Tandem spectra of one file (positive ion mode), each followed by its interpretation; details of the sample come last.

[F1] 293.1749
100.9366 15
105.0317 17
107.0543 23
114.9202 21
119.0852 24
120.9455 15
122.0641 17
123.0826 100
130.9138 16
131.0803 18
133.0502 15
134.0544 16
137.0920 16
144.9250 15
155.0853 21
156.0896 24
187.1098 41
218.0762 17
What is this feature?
Ion formula probably C17H25O4+. Much of the strong signal is not assigned to this ion. Observed at 1746 s.

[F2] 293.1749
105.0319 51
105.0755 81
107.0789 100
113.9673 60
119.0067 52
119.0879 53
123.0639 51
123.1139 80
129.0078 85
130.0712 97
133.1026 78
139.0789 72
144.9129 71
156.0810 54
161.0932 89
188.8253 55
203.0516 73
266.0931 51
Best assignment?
Low-mass fragments fit 156.0810 C11H10N+. Formula: undetermined. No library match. Observed at 1677 s.

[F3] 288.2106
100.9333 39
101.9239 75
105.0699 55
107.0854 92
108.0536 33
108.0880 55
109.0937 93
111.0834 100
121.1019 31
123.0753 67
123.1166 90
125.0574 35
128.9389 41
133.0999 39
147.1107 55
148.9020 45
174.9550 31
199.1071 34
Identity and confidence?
Low-mass fragments fit 123.1166 C9H15+. Formula: undetermined. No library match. Observed at 1795 s.

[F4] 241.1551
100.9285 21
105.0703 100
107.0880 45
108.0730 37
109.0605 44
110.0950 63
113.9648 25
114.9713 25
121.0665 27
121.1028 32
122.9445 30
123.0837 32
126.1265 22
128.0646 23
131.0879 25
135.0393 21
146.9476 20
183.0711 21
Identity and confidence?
Ion formula probably C12H21N2O3+. This scan alone may not settle the call. Much of the strong signal is not assigned to this ion. Observed at 1740 s.

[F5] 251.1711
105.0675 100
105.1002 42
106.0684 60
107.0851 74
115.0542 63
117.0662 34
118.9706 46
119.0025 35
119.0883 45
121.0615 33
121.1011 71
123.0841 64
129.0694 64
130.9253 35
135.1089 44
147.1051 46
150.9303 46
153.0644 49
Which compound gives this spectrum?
Low-mass fragments fit 117.0662 C4H9N2O2+. Formula: undetermined. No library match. Observed at 1705 s.

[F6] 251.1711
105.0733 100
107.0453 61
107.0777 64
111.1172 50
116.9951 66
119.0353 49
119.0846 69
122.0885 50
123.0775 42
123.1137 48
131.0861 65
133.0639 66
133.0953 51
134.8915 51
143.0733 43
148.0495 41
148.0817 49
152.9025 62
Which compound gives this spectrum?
Formula: undetermined. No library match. Observed at 1679 s.

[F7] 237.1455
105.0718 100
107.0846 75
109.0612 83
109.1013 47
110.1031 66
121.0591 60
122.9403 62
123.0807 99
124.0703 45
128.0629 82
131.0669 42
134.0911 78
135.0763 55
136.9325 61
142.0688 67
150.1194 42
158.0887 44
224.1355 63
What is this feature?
Low-mass fragments fit 109.1013 C8H13+. Formula: undetermined. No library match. Observed at 1700 s.

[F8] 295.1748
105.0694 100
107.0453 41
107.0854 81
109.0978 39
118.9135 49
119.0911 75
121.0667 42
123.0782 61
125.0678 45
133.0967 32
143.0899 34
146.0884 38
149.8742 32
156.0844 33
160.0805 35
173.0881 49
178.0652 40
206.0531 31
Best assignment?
Formula: undetermined. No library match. Observed at 1825 s.

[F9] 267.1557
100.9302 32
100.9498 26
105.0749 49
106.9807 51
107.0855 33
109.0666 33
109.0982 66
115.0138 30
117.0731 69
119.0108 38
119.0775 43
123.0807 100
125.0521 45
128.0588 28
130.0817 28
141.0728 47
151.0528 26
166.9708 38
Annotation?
Formula: undetermined. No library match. Observed at 1686 s.

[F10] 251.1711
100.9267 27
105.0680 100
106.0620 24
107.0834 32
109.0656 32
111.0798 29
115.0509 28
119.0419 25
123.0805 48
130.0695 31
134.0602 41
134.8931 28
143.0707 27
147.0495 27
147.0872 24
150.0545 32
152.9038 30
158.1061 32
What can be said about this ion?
Formula: undetermined. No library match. Observed at 1745 s.

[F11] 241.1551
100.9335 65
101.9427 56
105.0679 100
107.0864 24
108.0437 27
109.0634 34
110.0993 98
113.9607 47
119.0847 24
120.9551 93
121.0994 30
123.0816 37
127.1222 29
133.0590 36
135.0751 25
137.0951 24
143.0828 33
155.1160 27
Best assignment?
Composition C12H21N2O3+; not identified further. This scan alone may not settle the call. Much of the strong signal is not assigned to this ion. Observed at 1781 s.

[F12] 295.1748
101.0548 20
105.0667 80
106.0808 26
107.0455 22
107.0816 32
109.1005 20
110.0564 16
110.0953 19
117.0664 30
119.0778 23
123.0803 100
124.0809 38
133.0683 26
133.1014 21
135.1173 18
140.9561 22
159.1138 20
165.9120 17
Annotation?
Low-mass fragments fit 135.1173 C10H15+, 133.1014 C10H13+, 107.0816 C3H11N2O2+. Formula: undetermined. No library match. Observed at 1780 s.

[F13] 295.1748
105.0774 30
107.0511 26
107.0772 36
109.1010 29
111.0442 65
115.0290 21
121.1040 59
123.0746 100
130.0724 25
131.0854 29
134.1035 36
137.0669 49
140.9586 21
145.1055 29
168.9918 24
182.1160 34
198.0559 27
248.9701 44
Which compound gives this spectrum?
Low-mass fragments fit 111.0442 C6H7O2+. Formula: undetermined. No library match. Observed at 1733 s.

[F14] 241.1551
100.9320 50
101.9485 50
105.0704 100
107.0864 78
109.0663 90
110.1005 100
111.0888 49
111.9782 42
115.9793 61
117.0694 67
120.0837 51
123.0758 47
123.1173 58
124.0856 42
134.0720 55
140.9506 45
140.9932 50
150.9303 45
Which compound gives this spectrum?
Ion formula probably C12H21N2O3+. This scan alone may not settle the call. Much of the strong signal is not assigned to this ion. Observed at 1752 s.

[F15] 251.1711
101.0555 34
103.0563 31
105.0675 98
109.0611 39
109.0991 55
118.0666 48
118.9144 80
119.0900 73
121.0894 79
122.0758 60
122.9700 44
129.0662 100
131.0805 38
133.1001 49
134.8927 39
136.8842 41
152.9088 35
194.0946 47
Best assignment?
Formula: undetermined. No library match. Observed at 1832 s.

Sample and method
Listed for the study as a whole: rat, mouse
Mass spectrometer: 6530 QTOF/MS
Preparation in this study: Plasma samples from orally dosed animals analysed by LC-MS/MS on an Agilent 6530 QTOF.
Material: plasma
Time: 4 h
Title: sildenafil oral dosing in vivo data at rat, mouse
